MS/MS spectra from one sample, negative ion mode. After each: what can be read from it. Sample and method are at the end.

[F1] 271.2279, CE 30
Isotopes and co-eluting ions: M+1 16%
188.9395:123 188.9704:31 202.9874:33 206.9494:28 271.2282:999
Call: Best ion formula, uncertain: C16H31O3-. May be an in-source fragment. RT 0.9 min.

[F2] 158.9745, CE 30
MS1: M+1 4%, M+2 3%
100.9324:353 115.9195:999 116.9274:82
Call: Likely inorganic or metal-containing ion. RT 1.0 min.

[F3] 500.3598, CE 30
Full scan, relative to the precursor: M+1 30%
297.2436:999[C18H33O3-] 303.2335:36
Call: Best ion formula, uncertain: C27H50NO7-. Class: Fatty Acyls. RT 1.0 min.

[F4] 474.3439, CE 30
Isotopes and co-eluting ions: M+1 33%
218.7606:45 271.2279:999[C16H31O3-]
Call: Best ion formula, uncertain: C25H48NO7-. This ion alone may not settle the call. RT 1.0 min.

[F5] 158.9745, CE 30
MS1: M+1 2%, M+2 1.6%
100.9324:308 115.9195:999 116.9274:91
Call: Likely inorganic or metal-containing ion. RT 1.0 min.

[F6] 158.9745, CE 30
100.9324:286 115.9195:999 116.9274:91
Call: Likely inorganic or metal-containing ion. RT 1.0 min.

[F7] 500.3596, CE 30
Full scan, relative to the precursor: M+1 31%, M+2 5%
297.2436:999[C18H33O3-] 303.2332:111
Call: Best ion formula, uncertain: C27H50NO7-. Class: Fatty Acyls. RT 1.0 min.

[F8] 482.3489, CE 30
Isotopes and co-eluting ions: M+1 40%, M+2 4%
279.2330:999[C18H31O2-] 379.1340:33 464.6828:37
Call: Best ion formula, uncertain: C27H48NO6-. This ion alone may not settle the call. RT 1.0 min.

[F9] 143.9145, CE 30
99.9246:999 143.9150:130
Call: Likely inorganic or metal-containing ion. RT 1.1 min.

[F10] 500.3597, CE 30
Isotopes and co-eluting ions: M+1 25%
297.2437:999[C18H33O3-] 303.2315:79
Call: Best ion formula, uncertain: C27H50NO7-. Class: Fatty Acyls. RT 1.1 min.

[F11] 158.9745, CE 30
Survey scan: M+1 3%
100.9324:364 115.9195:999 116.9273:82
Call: Likely inorganic or metal-containing ion. RT 1.1 min.

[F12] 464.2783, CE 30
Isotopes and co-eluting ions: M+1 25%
267.2332:999[C17H31O2- (loss of C5H12NO5P)] 464.2786:112[C22H43NO7P- (precursor)]
Call: A weak lead: LPE 17:1, C22H44NO7P, [M-H]-. RT 1.1 min.

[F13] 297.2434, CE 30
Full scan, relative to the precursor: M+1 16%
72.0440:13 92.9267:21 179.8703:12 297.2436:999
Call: Ion formula C18H33O3-; adduct and structure open. A better scan would help confirm this. RT 1.1 min.

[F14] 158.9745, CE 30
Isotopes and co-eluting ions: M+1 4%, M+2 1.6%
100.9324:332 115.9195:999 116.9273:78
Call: Likely inorganic or metal-containing ion. RT 1.1 min.

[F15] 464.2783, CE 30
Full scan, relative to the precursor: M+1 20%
267.2331:999[C17H31O2- (loss of C5H12NO5P)] 464.2790:97[C22H43NO7P- (precursor)]
Call: A weak lead: LPE 17:1, C22H44NO7P, [M-H]-. RT 1.1 min.

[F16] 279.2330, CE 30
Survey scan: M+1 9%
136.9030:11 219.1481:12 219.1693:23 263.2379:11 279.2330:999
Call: Best ion formula, uncertain: C18H31O2-. This ion alone may not settle the call. RT 1.1 min.

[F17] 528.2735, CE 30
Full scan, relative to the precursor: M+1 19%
78.9578:49 140.0107:136[C6H4O4-•] 196.0363:73 242.0441:90[C6H13NO7P-] 259.2430:80[C19H31-] 303.2330:999[C20H31O2-] 528.2722:127[C26H43NO8P- (precursor)]
Call: Likely formula C26H44NO8P ([M-H]-, ion C26H43NO8P-). Class: Glycerophospholipids. RT 1.1 min.
Chance of each structure for C26H44NO8P [M-H]-: CCCCCC=CCC=CCC=CCC=CCCCC(=O)OC(COC=O)COP(=O)(O)OCCN (in silico) 0.12; CCCCCC=CCC=CCC=CCC=CCCCC(=O)OCC(COP(=O)(O)OCCN)OC=O (in silico) 0.06; other 0.82

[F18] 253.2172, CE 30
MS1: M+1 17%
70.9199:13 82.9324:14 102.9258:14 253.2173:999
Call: Best ion formula, uncertain: C16H29O2-. May be an in-source fragment. RT 1.1 min.

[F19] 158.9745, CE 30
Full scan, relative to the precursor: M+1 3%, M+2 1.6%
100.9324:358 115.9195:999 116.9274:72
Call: Likely inorganic or metal-containing ion. RT 1.2 min.

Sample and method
Organism or sample type: Homo sapiens
Acquired on: Thermo Q Exactive HF hybrid Orbitrap
Preparation in this study: Cells extracted with methanol/MTBE; reversed-phase CSH C18 UHPLC with Q Exactive HF Orbitrap, positive and negative ESI; MS-DIAL processing.
Method: reversed phase C18, negative mode
Time: 6 days
Treatment: fatty acid supplementation
Mass range: lowmz
Genotype: HADHA knockout
Material: iPSC-derived cardiomyocytes
Study: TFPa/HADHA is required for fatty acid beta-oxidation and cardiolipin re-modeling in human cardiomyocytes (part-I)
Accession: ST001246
